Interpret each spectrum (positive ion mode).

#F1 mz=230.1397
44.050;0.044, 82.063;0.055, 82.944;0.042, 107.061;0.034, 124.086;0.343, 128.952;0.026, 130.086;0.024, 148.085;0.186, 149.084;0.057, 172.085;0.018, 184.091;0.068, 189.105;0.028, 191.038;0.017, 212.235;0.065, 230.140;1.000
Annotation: Best ion formula, uncertain: C12H16N5+. A better scan would help confirm this. RT = 2168 s

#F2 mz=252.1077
44.050;0.065 = C2H6N+, 56.048;0.134, 57.034;0.301 = C3H5O+, 70.028;0.122 = C3H4NO+, 72.042;0.136, 74.058;0.181, 85.028;0.236 = C4H5O2+, 86.061;0.591 = C4H8NO+, 90.055;0.485 = C3H8NO2+, 97.026;0.299, 98.983;0.191, 100.035;0.377, 102.056;0.817 = C4H8NO2+, 109.076;0.124, 110.058;0.114, 112.038;0.161, 121.063;0.154, 132.066;0.071 = C5H10NO3+, 143.058;0.166, 152.069;0.045, 155.043;0.074, 161.068;0.487, 168.068;0.291, 170.074;0.099, 178.964;0.188, 188.094;0.359, 207.128;0.044, 216.085;0.675, 216.127;0.044, 234.096;1.000 = C9H16NO6+
Annotation: Ion C9H18NO7+, likely [M+H]+ of C9H17NO7; structure open. Likely class: Carboxylic acids and derivatives. A better scan would help confirm this. Confidence 0.93. RT = 2160 s.
Possible structures for C9H17NO7 [M+H]+ (probability): N-(1-Deoxy-1-fructosyl)alanine, CC(NCC1(O)OC(CO)C(O)C1O)C(=O)O (6%); N-(1-deoxy-fructopyranos-1-yl)-alanine betaine, CC(NCC1(O)OCC(O)C(O)C1O)C(=O)O (4%); other (90%)

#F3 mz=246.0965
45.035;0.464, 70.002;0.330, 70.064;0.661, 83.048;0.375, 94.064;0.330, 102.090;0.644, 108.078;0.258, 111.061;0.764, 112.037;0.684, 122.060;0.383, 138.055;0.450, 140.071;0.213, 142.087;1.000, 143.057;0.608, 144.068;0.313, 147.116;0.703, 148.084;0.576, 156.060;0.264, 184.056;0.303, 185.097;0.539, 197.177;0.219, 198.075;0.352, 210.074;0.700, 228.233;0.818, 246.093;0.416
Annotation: Best ion formula, uncertain: C10H16NO6+. Possibly formed in the source. RT = 2136 s

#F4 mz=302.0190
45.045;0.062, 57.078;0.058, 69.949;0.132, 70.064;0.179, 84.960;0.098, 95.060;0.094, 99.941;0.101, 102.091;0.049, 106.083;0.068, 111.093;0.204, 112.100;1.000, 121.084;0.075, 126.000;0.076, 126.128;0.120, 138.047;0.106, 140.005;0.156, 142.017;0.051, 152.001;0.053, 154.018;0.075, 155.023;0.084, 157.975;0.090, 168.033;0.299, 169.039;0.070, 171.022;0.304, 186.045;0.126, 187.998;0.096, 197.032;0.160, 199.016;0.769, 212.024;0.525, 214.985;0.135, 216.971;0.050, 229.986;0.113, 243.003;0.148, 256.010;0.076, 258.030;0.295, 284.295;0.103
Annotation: By mass alone: 95.060 C5H7N2+, 70.064 C4H8N+. Formula: undetermined. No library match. RT = 2149 s

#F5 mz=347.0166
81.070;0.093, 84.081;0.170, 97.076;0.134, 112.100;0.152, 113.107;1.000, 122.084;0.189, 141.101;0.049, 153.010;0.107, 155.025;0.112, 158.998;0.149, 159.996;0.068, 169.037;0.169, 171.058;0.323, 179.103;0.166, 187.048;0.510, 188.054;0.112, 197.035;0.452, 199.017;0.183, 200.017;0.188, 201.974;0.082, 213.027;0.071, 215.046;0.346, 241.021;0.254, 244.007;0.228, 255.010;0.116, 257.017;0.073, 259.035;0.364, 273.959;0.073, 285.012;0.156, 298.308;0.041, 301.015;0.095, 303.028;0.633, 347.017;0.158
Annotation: Best ion formula, uncertain: C12H7ClF3N4O3+. A better scan would help confirm this. RT = 2132 s

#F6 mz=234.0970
44.049;1.000 = C2H6N+, 45.033;0.414 = C2H5O+, 69.034;0.846 = C4H5O+, 69.063;0.059, 73.029;0.250 = C3H5O2+, 74.059;0.484, 82.029;0.367 = C4H4NO+, 82.066;0.348 = C5H8N+, 86.060;0.234 = C4H8NO+, 98.058;0.486, 99.045;0.693, 99.088;0.050, 102.055;0.642 = C4H8NO2+, 124.076;0.423 = C7H10NO+, 128.072;0.084, 140.071;0.415 = C7H10NO2+, 143.060;0.077, 170.081;0.440 = C8H12NO3+, 170.115;0.040, 188.086;0.585, 192.072;0.061, 216.081;0.094
Annotation: Best ion formula, uncertain: C9H16NO6+. Confidence 0.82. RT = 2147 s.
Possible structures for C9H17NO7 [M+H-H2O]+ (probability): N-(1-deoxy-fructopyranos-1-yl)-alanine betaine, CC(NCC1(O)OCC(O)C(O)C1O)C(=O)O (16%); other (84%)

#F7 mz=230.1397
42.035;0.056, 62.059;0.068, 66.034;0.101 = C4H4N+, 69.069;0.036 = C5H9+, 70.065;0.110 = C4H8N+, 82.064;0.078, 86.006;0.074, 98.976;0.060, 99.018;0.079, 107.059;0.117, 118.066;0.059 = C8H8N+, 124.088;0.293 = C6H10N3+, 148.085;0.190, 149.081;0.085, 172.087;0.089 = C10H10N3+, 189.112;0.056, 212.226;0.025, 213.114;0.039 = C12H13N4+, 215.249;0.024, 230.139;1.000 = C12H16N5+ precursor
Annotation: Best ion formula, uncertain: C12H16N5+. A better scan would help confirm this. Confidence 0.85. RT = 2133 s

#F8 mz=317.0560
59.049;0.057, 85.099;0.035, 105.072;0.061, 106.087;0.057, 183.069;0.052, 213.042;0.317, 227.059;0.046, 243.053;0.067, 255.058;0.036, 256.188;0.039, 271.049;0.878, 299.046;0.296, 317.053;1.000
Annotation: Precursor loses H2O to 299.046, CH2O2 to 271.049. By mass alone: 106.087 C4H12NO2+, 59.049 C3H7O+. Formula: undetermined. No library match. RT = 2129 s

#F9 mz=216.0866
43.017;0.110 = C2H3O+, 45.034;0.186 = C2H5O+, 55.017;0.161 = C3H3O+, 56.049;0.109 = C3H6N+, 70.063;0.066, 71.049;0.506 = C4H7O+, 72.042;0.179, 74.059;0.467 = C3H8NO+, 77.020;0.221, 85.063;0.140, 96.079;0.079, 97.028;0.914 = C5H5O2+, 97.065;0.320 = C6H9O+, 99.031;0.124, 112.038;0.730 = C5H6NO2+, 122.058;1.000, 124.074;0.052, 126.054;0.564 = C6H8NO2+, 134.057;0.370, 140.068;0.146, 143.053;0.301, 143.082;0.220, 144.064;0.064, 152.065;0.086, 156.093;0.170, 170.020;0.082, 170.064;0.051, 170.080;0.112
Annotation: Best ion formula, uncertain: C9H14NO5+. Confidence 0.80. RT = 2164 s

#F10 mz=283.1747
43.018;0.115 = C2H3O+, 45.034;1.000 = C2H5O+, 69.042;0.058, 83.051;0.106, 89.060;0.688 = C4H9O2+, 97.024;0.063, 97.065;0.101 = C6H9O+, 98.061;0.067, 102.055;0.055, 104.110;0.177, 109.063;0.111, 121.070;0.228, 122.057;0.055, 124.996;0.061, 128.038;0.112, 131.068;0.089, 133.086;0.189 = C6H13O3+, 135.116;0.097 = C10H15+, 142.073;0.139, 145.068;0.101, 145.102;0.041, 146.026;0.342, 177.087;0.240, 187.077;0.278, 187.144;0.066, 199.078;0.096, 219.141;0.109
Annotation: Ion C12H27O7+, likely [M+H]+ of C12H26O7; structure open. Confidence 0.86. RT = 2131 s.
Possible structures for C12H26O7 [M+H]+ (probability): Hexaethylene glycol, OCCOCCOCCOCCOCCOCCO (26%); other (74%)

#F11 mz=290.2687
44.050;0.157 = C2H6N+, 45.045;0.072, 56.049;0.151 = C3H6N+, 58.065;0.153 = C3H8N+, 68.049;0.042 = C4H6N+, 70.065;0.081 = C4H8N+, 74.061;0.089, 86.977;0.043, 88.077;0.091, 98.974;0.058, 115.976;0.040, 118.084;0.174, 122.081;0.243 = C4H12NO3+, 126.973;0.035, 138.067;0.051, 165.111;0.076, 242.247;0.853 = C15H32NO+, 254.241;0.047, 272.254;0.094, 290.267;1.000 = C16H36NO3+ precursor
Annotation: Ion C16H36NO3+, likely [M+H]+ of C16H35NO3; structure open. Confidence 0.75. RT = 2178 s

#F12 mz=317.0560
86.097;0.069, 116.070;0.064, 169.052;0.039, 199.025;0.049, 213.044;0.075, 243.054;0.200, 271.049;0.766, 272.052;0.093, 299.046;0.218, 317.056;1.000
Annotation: Precursor loses H2O to 299.046, CH2O2 to 271.049, C2H2O3 to 243.054. By mass alone: 116.070 C5H10NO2+, 86.097 C5H12N+. Candidate ion formulas, none certain: C10H13N4O6S+, score 0.13. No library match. RT = 2163 s

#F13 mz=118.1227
44.050;0.594, 45.034;0.289 = C2H5O+, 46.066;0.042 = C2H8N+, 58.065;0.799 = C3H8N+, 59.073;1.000, 72.081;0.504 = C4H10N+, 74.096;0.141 = C4H12N+, 100.112;0.295 = C6H14N+, 118.122;0.120 = C6H16NO+ precursor
Annotation: [M+H]+ of C6H15NO, probably N,N-Diethylethanolamine, CCN(CC)CCO. Likely class: Organonitrogen compounds. Confidence 0.80. RT = 2153 s.
Possible structures for C6H15NO [M+H]+ (probability): N,N-Diethylethanolamine, CCN(CC)CCO (80%); other (20%)

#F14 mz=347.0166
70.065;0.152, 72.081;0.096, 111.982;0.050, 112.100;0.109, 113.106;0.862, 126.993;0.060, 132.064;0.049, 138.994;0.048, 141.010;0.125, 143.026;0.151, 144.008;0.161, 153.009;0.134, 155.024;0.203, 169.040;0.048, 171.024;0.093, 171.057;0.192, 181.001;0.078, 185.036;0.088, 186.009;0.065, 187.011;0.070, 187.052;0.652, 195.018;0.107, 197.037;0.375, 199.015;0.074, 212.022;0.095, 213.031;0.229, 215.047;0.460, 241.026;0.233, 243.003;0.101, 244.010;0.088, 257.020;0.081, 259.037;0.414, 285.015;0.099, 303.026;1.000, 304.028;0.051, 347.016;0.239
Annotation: Precursor loses CO2 to 303.026. By mass alone: 72.081 C4H10N+, 70.065 C4H8N+. Formula: undetermined. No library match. RT = 2167 s

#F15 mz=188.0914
43.018;0.555 = C2H3O+, 45.033;0.429 = C2H5O+, 56.046;0.183, 57.070;0.315 = C4H9+, 68.050;0.383 = C4H6N+, 69.034;0.190 = C4H5O+, 72.937;0.605, 80.085;0.113, 84.047;0.562, 84.077;0.068, 85.028;0.640 = C4H5O2+, 98.060;1.000 = C5H8NO+, 100.074;0.407, 110.060;0.385 = C6H8NO+, 111.045;0.075 = C6H7O2+, 113.022;0.536, 115.039;0.506 = C5H7O3+, 123.043;0.261 = C7H7O2+, 126.001;0.215, 140.070;0.589 = C7H10NO2+, 141.054;0.295 = C7H9O3+, 171.148;0.470
Annotation: Ion formula C8H14NO4+; adduct and structure open. Confidence 0.94. RT = 2170 s.
Possible structures (probability): 2-(Acetylamino)-2,6-Dideoxy-Alpha-Galactopyranose, CC(=O)NC1C(O)OC(C)C(O)C1O as [M+H-H2O]+ (28%); O=C(O)CC1CNC2COCC2O1 as [M+H]+ (5%); O=C(O)CC1COC2CNCC2O1 as [M+H]+ (4%); other (63%)

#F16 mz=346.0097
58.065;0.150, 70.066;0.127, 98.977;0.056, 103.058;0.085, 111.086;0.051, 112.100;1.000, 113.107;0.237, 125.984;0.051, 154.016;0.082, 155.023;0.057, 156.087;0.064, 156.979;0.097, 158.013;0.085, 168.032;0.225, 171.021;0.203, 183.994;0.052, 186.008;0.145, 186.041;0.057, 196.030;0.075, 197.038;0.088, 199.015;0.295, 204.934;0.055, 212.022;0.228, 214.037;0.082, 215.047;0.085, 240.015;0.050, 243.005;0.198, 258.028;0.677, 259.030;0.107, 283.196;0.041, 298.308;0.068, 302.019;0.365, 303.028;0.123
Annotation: Precursor loses CO2 to 302.019. By mass alone: 113.107 C6H13N2+, 70.066 C4H8N+, 58.065 C3H8N+. Formula: undetermined. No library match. RT = 2144 s

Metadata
Organism: Homo sapiens
Mass spectrometer: 6545 Q-TOF LC/MS
Dose: 12 uL injection
Study: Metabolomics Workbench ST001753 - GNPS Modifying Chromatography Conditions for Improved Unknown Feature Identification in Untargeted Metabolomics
Keywords: GNPS
